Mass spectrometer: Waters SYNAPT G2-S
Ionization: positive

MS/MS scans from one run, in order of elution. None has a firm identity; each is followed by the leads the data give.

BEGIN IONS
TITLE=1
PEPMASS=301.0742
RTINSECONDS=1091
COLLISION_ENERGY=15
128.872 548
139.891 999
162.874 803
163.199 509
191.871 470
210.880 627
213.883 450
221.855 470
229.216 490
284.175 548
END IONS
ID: The ion is C18H15NaOP+. This ion alone may not settle the call. Much of the strong signal is not assigned to this ion.

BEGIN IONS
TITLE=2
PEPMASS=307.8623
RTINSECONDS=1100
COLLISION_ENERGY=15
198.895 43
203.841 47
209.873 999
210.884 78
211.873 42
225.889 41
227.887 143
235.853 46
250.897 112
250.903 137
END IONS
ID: Reads as inorganic or metal-containing ion. Confidence 0.80.

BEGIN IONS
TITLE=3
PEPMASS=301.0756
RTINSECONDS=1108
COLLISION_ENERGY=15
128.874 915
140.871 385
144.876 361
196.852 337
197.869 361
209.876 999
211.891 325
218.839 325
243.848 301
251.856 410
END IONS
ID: Best ion formula, uncertain: C18H15NaOP+. This ion alone may not settle the call. Much of the strong signal is not assigned to this ion.

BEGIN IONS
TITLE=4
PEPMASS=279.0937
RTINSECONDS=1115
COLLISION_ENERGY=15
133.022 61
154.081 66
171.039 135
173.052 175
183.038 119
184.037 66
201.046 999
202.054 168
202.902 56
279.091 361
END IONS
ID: [M+H]+ of C18H15OP; best candidate, uncertain: Triphenylphosphine oxide, O=P(c1ccccc1)(c1ccccc1)c1ccccc1. Class: Benzene and substituted derivatives. A better scan would help confirm this. Confidence 0.54.
Chance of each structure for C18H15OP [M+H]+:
Triphenylphosphine oxide, O=P(c1ccccc1)(c1ccccc1)c1ccccc1 0.54
none of these 0.46
Peak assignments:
201.046: C12H10OP+ (loss of C6H6)
202.054: C12H11OP+•
279.091: C18H16OP+ precursor

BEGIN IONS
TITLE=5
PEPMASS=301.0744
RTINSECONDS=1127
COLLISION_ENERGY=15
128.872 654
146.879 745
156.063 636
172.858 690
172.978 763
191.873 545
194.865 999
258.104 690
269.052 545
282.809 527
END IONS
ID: Best ion formula, uncertain: C18H15NaOP+. This ion alone may not settle the call. Much of the strong signal is not assigned to this ion.

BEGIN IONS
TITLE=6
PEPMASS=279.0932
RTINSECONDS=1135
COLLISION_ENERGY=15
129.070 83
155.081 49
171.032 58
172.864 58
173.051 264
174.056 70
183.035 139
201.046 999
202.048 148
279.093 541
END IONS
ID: [M+H]+ of C18H15OP; best candidate, uncertain: Triphenylphosphine oxide, O=P(c1ccccc1)(c1ccccc1)c1ccccc1. A better scan would help confirm this. Confidence 0.58.
Chance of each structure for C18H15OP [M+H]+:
Triphenylphosphine oxide, O=P(c1ccccc1)(c1ccccc1)c1ccccc1 0.58
2-diphenylphosphanylphenol, Oc1ccccc1P(c1ccccc1)c1ccccc1 0.04
none of these 0.38
Peak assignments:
201.046: C12H10OP+ (loss of C6H6)
279.093: C18H16OP+ precursor

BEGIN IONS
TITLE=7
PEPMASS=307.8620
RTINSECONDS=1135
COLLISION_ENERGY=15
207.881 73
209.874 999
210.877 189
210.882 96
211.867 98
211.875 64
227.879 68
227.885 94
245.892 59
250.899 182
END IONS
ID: Reads as inorganic or metal-containing ion. Confidence 0.80.

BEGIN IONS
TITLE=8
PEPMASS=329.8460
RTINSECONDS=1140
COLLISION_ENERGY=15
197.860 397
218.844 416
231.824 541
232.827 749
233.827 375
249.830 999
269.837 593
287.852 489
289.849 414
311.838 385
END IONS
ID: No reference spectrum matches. Formula: undetermined. Precursor loses H2O to 311.838. The spectrum may be mixed.

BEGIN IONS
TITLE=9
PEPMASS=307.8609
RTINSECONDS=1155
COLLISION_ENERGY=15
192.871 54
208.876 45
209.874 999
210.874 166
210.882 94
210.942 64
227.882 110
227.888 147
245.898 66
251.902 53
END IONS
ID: Reads as inorganic or metal-containing ion. Confidence 0.80.

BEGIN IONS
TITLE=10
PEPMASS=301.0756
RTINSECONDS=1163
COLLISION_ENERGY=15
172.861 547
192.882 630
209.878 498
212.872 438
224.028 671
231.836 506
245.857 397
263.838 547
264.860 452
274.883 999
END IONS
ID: Best ion formula, uncertain: C18H15NaOP+. This ion alone may not settle the call. Much of the strong signal is not assigned to this ion.

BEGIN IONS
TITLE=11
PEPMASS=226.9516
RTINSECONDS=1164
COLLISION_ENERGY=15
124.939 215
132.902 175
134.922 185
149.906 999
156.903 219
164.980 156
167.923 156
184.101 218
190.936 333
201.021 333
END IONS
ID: Reads as inorganic or metal-containing ion. A better scan would help confirm this. Confidence 0.78.

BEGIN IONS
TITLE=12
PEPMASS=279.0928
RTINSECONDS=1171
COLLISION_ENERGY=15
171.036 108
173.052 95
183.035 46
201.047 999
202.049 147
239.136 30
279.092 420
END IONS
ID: [M+H]+ of C18H15OP; best candidate, uncertain: Triphenylphosphine oxide, O=P(c1ccccc1)(c1ccccc1)c1ccccc1. A better scan would help confirm this. Confidence 0.69.
Chance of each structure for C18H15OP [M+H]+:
Triphenylphosphine oxide, O=P(c1ccccc1)(c1ccccc1)c1ccccc1 0.69
none of these 0.31
Peak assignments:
201.047: C12H10OP+ (loss of C6H6)
279.092: C18H16OP+ precursor

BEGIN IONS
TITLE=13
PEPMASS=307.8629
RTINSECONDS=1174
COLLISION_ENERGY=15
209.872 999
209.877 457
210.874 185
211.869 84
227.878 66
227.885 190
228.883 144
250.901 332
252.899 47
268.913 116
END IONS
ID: Reads as inorganic or metal-containing ion. Confidence 0.80.

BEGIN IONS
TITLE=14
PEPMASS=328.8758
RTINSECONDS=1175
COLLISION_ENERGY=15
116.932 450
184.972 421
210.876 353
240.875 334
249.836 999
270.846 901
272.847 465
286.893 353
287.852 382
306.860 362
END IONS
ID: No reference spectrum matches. Formula: undetermined.

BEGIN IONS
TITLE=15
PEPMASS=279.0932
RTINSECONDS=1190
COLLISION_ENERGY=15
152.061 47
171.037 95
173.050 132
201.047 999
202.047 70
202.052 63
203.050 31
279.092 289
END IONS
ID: [M+H]+ of C18H15OP; best candidate, uncertain: Triphenylphosphine oxide, O=P(c1ccccc1)(c1ccccc1)c1ccccc1. A better scan would help confirm this. Confidence 0.54.
Chance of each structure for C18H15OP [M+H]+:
Triphenylphosphine oxide, O=P(c1ccccc1)(c1ccccc1)c1ccccc1 0.54
none of these 0.46
Peak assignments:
201.047: C12H10OP+ (loss of C6H6)
279.092: C18H16OP+ precursor

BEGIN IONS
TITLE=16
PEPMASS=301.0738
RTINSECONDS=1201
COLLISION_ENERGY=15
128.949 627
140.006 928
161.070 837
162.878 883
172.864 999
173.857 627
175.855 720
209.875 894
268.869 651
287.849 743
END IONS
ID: The ion is C18H15NaOP+. This ion alone may not settle the call. Much of the strong signal is not assigned to this ion. The spectrum may be mixed.

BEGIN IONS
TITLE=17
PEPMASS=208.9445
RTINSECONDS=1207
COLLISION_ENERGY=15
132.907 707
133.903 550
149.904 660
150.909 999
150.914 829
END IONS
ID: Reads as inorganic or metal-containing ion. Confidence 0.80.

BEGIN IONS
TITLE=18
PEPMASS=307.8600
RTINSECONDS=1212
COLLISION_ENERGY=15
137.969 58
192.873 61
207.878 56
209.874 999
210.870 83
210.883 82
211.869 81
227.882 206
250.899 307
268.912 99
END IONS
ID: Reads as inorganic or metal-containing ion. Confidence 0.80. The spectrum may be mixed.

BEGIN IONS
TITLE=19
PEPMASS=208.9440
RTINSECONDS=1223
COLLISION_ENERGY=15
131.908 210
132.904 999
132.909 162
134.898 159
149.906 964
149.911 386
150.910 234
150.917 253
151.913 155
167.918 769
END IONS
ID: Reads as inorganic or metal-containing ion. Confidence 0.80.

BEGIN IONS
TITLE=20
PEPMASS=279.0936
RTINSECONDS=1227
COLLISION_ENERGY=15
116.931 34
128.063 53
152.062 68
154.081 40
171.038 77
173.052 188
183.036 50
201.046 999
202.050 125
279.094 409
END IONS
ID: [M+H]+ of C18H15OP; best candidate, uncertain: Triphenylphosphine oxide, O=P(c1ccccc1)(c1ccccc1)c1ccccc1. A better scan would help confirm this. Confidence 0.52.
Chance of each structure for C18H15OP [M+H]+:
Triphenylphosphine oxide, O=P(c1ccccc1)(c1ccccc1)c1ccccc1 0.52
none of these 0.48
Peak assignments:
201.046: C12H10OP+ (loss of C6H6)
279.094: C18H16OP+ precursor

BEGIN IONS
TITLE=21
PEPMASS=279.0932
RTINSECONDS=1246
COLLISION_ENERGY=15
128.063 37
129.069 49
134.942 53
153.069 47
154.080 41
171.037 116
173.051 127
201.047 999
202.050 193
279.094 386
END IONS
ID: [M+H]+ of C18H15OP; best candidate, uncertain: Triphenylphosphine oxide, O=P(c1ccccc1)(c1ccccc1)c1ccccc1. A better scan would help confirm this. Confidence 0.58.
Chance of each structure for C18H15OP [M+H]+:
Triphenylphosphine oxide, O=P(c1ccccc1)(c1ccccc1)c1ccccc1 0.58
4-diphenylphosphanylphenol, Oc1ccc(P(c2ccccc2)c2ccccc2)cc1 0.03
none of these 0.39
Peak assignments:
201.047: C12H10OP+ (loss of C6H6)
279.094: C18H16OP+ precursor

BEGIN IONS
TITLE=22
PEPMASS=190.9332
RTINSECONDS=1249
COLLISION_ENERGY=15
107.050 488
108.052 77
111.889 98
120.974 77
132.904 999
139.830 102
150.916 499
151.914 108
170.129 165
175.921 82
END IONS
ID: Reads as inorganic or metal-containing ion. A better scan would help confirm this. Confidence 0.78.

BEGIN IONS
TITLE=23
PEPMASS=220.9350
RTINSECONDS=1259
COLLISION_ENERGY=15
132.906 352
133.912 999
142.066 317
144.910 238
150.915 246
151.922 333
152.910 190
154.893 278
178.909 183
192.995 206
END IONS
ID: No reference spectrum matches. Formula: undetermined.

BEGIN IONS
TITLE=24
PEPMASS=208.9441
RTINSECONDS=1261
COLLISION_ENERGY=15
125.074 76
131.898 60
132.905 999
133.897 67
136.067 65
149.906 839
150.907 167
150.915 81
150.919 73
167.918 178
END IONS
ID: Reads as inorganic or metal-containing ion. Confidence 0.80. The spectrum may be mixed.

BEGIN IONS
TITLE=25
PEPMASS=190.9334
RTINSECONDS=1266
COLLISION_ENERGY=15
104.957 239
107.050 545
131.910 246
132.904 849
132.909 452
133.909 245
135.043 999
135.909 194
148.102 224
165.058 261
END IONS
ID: Reads as inorganic or metal-containing ion. A better scan would help confirm this. Confidence 0.76.

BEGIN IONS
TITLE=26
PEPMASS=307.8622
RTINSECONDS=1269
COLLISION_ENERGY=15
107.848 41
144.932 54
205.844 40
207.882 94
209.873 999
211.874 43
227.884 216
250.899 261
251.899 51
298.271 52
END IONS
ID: Reads as inorganic or metal-containing ion. Confidence 0.80.

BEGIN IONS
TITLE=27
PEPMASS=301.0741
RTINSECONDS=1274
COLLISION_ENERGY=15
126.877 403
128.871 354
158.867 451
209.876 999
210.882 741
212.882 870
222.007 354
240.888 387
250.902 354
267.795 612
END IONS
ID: The ion is C18H15NaOP+. This ion alone may not settle the call. Much of the strong signal is not assigned to this ion.

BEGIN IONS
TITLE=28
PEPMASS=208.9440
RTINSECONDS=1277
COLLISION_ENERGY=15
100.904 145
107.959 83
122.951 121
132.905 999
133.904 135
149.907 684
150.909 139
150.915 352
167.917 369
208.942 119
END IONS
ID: Reads as inorganic or metal-containing ion. Confidence 0.80.

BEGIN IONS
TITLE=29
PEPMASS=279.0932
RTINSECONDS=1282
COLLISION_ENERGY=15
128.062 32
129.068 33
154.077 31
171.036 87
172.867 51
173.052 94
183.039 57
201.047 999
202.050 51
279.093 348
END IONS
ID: [M+H]+ of C18H15OP; best candidate, uncertain: Triphenylphosphine oxide, O=P(c1ccccc1)(c1ccccc1)c1ccccc1. A better scan would help confirm this. Confidence 0.70.
Chance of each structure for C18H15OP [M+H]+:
Triphenylphosphine oxide, O=P(c1ccccc1)(c1ccccc1)c1ccccc1 0.70
none of these 0.30
Peak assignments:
201.047: C12H10OP+ (loss of C6H6)
279.093: C18H16OP+ precursor

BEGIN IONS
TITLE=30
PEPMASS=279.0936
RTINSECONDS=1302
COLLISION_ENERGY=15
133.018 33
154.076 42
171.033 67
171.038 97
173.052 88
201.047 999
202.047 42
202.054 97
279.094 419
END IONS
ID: [M+H]+ of C18H15OP; best candidate, uncertain: Triphenylphosphine oxide, O=P(c1ccccc1)(c1ccccc1)c1ccccc1. Class: Benzene and substituted derivatives. A better scan would help confirm this. Confidence 0.54.
Chance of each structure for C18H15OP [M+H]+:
Triphenylphosphine oxide, O=P(c1ccccc1)(c1ccccc1)c1ccccc1 0.54
none of these 0.46
Peak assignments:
201.047: C12H10OP+ (loss of C6H6)
279.094: C18H16OP+ precursor

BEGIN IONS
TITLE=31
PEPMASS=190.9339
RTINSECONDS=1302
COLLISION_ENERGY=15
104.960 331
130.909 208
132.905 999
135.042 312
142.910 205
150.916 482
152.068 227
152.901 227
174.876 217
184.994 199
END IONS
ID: Reads as inorganic or metal-containing ion. A better scan would help confirm this. Confidence 0.78.

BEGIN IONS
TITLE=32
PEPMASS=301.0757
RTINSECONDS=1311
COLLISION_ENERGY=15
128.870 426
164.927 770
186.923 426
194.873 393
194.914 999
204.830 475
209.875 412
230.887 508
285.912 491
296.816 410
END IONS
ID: The ion is C18H15NaOP+. This ion alone may not settle the call. Much of the strong signal is not assigned to this ion.

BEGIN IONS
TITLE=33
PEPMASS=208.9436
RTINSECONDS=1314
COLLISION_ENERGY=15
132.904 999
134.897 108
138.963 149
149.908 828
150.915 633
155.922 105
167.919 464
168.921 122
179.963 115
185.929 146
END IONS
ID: Reads as inorganic or metal-containing ion. Confidence 0.80.

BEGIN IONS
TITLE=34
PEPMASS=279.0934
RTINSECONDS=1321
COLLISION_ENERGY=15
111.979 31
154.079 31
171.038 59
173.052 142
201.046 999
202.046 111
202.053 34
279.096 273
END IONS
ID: [M+H]+ of C18H15OP; best candidate, uncertain: Triphenylphosphine oxide, O=P(c1ccccc1)(c1ccccc1)c1ccccc1. A better scan would help confirm this. Confidence 0.58.
Chance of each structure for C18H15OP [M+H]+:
Triphenylphosphine oxide, O=P(c1ccccc1)(c1ccccc1)c1ccccc1 0.58
none of these 0.42
Peak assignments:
201.046: C12H10OP+ (loss of C6H6)
279.096: C18H16OP+ precursor
